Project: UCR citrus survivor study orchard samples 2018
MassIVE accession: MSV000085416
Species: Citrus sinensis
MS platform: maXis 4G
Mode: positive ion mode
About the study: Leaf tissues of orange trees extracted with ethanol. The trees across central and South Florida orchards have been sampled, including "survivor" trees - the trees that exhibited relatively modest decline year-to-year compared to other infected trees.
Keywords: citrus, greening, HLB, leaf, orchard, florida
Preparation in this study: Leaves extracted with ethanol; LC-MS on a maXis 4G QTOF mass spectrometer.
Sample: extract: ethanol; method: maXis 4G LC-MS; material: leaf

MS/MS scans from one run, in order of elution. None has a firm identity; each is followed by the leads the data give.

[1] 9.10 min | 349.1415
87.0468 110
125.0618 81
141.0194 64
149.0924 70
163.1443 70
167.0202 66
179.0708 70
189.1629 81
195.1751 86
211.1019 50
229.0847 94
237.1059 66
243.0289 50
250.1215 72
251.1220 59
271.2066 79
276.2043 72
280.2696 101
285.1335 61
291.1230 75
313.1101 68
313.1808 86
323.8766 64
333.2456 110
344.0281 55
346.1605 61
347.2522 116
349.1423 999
Tentative composition C20H22NaO4+. A better scan would help confirm this.

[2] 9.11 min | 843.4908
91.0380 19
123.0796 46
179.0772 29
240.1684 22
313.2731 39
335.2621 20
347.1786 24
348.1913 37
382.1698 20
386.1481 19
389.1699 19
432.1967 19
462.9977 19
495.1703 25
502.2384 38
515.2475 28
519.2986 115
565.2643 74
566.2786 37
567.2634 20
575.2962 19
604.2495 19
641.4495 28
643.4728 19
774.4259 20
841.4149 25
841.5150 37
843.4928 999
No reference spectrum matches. No formula scored well. Small ions: 91.0380 C3H7O3+.

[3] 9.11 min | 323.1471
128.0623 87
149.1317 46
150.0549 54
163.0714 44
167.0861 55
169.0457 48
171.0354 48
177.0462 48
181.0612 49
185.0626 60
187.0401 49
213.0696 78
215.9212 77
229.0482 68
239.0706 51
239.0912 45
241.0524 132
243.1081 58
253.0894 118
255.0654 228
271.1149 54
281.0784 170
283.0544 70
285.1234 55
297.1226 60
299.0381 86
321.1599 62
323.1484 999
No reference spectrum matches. No formula scored well. Small ions: 149.1317 C11H17+.

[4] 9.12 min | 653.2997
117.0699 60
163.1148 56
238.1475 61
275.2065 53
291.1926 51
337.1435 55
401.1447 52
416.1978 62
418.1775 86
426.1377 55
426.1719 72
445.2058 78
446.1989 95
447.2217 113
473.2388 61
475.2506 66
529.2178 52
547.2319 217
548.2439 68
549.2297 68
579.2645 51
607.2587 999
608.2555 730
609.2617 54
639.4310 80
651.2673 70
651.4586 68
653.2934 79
Composition C37H41N4O7+; not identified further. A better scan would help confirm this.

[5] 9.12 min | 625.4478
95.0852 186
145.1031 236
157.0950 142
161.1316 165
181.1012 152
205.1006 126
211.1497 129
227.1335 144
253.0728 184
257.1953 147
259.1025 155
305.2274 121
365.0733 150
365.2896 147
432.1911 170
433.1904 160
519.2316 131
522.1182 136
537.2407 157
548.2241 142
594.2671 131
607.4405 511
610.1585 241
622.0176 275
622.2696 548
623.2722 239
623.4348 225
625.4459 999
Tentative composition C39H61O6+. A better scan would help confirm this.

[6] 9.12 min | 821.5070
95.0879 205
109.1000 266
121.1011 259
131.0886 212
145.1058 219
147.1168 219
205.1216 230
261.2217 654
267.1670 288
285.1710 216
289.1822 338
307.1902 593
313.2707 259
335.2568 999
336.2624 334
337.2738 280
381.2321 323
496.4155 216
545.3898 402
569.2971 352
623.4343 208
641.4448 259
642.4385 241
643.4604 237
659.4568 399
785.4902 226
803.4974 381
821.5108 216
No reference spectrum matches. No formula scored well. Neutral losses: H2O to 803.4974, C6H10O5 to 659.4568, C6H12O6 to 641.4448. Small ions: 147.1168 C11H15+, 121.1011 C9H13+.

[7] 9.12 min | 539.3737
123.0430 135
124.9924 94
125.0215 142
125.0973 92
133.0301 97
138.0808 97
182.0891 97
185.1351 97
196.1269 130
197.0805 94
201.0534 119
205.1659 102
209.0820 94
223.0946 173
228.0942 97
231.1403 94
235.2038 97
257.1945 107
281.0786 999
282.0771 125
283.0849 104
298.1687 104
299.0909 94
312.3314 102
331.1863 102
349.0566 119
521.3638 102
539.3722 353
Tentative composition C34H51O5+. A better scan would help confirm this.

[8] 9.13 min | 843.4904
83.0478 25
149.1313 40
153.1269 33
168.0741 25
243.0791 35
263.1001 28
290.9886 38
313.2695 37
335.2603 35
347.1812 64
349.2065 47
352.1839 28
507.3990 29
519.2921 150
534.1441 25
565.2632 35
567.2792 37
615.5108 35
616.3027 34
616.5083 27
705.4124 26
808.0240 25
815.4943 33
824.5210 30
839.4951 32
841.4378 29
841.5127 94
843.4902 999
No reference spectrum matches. No formula scored well. Neutral losses: CO to 815.4943.

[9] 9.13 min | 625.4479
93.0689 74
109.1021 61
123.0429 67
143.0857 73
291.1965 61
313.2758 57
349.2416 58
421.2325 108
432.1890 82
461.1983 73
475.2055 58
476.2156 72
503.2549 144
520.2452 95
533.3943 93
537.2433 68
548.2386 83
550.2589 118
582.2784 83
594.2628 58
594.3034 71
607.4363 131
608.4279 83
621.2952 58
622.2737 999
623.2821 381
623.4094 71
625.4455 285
Tentative composition C39H61O6+. A better scan would help confirm this. Some main peaks are unassigned, so the spectrum may be mixed.

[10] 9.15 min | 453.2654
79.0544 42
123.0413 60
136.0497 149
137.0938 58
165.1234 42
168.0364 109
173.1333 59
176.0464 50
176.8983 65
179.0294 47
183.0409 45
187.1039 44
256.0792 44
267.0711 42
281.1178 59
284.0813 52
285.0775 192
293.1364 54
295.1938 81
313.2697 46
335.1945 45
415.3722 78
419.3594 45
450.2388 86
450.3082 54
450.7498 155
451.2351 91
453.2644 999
Tentative composition C28H37O5+. A better scan would help confirm this.

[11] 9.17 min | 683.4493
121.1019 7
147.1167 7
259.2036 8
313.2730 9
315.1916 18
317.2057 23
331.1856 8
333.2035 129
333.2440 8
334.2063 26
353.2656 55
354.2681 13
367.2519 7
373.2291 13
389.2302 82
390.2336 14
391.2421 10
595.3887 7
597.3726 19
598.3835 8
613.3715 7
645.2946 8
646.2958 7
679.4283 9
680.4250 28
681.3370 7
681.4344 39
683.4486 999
Tentative composition C39H64NaO8+.
Peak assignments: 683.4486: precursor; 613.3715: C34H54NaO8+ (loss of C5H10); 597.3726: C34H54NaO7+ (loss of C5H10O); 353.2656: C19H38NaO4+; 333.2440: C21H33O3+; 333.2035: C18H30NaO4+; 315.1916: C18H28NaO3+; 313.2730: C19H37O3+; 259.2036: C16H28NaO+; 147.1167: C11H15+; 121.1019: C9H13+

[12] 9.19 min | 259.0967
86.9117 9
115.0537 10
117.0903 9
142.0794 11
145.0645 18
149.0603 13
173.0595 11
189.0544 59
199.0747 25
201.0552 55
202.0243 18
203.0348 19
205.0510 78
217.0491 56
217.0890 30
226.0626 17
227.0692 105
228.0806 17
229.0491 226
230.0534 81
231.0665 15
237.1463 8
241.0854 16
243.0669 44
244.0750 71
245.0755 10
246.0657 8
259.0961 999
C15H15O4+; most likely C15H14O4 as [M+H]+. No structure assigned. Class: Coumarins and derivatives.
Peak assignments: 259.0961: precursor; 241.0854: C15H13O3+ (loss of H2O); 229.0491: C13H9O4+ (loss of C2H6); 227.0692: C14H11O3+ (loss of CH4O); 217.0491: C12H9O4+ (loss of C3H6); 203.0348: C11H7O4+ (loss of C4H8); 201.0552: C12H9O3+ (loss of C3H6O); 199.0747: C13H11O2+ (loss of C2H4O2); 189.0544: C11H9O3+ (loss of C4H6O); 173.0595: C11H9O2+ (loss of C4H6O2); 149.0603: C9H9O2+; 145.0645: C10H9O+; 115.0537: C9H7+
Possible structures for C15H14O4 [M+H]+ (probability): Xanthoxyletin, COc1c2c(cc3oc(=O)ccc13)OC(C)(C)C=C2: 0.24; 5-Methoxyseselin, COc1cc2c(c3oc(=O)ccc13)C=CC(C)(C)O2: 0.07; other: 0.69

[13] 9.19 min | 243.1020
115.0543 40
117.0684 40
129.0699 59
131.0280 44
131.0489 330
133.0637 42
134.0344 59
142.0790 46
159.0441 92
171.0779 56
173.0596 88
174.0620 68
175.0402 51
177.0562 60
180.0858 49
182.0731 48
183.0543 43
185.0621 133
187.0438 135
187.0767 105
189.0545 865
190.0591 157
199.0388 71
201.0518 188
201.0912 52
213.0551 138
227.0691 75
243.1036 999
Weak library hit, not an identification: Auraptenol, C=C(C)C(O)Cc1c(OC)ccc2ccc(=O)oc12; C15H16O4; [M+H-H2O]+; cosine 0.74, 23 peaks. Tentative formulas, best first: C15H15O3+ 0.64. If C15H15O3+: fragment formulas: 227.0691 C14H11O3+, 213.0551 C13H9O3+, 201.0912 C13H13O2+, 199.0388 C12H7O3+, 189.0545 C11H9O3+, 173.0596 C11H9O2+, 159.0441 C10H7O2+, 131.0489 C9H7O+, 129.0699 C10H9+, 115.0543 C9H7+.

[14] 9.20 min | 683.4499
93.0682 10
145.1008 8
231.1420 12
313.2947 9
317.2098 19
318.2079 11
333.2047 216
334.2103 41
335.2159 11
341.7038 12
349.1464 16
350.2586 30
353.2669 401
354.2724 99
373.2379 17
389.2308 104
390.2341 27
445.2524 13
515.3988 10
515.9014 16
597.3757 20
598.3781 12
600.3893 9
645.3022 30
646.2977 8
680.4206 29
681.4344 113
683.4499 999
C39H64NaO8+; most likely C39H64O8 as [M+Na]+. No structure assigned.
Peak assignments: 683.4499: precursor; 373.2379: C23H33O4+

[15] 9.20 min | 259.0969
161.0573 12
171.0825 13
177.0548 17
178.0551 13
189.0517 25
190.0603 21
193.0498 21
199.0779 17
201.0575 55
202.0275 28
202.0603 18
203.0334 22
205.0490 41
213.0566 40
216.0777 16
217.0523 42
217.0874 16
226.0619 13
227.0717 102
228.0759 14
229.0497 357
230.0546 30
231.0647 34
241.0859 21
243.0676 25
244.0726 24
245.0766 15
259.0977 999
Tentative composition C15H15O4+. May be an in-source fragment.
Peak assignments: 259.0977: precursor; 241.0859: C15H13O3+ (loss of H2O); 231.0647: C13H11O4+ (loss of C2H4); 229.0497: C13H9O4+ (loss of C2H6); 205.0490: C11H9O4+ (loss of C4H6); 203.0334: C11H7O4+ (loss of C4H8); 193.0498: C10H9O4+ (loss of C5H6); 177.0548: C10H9O3+ (loss of C5H6O)
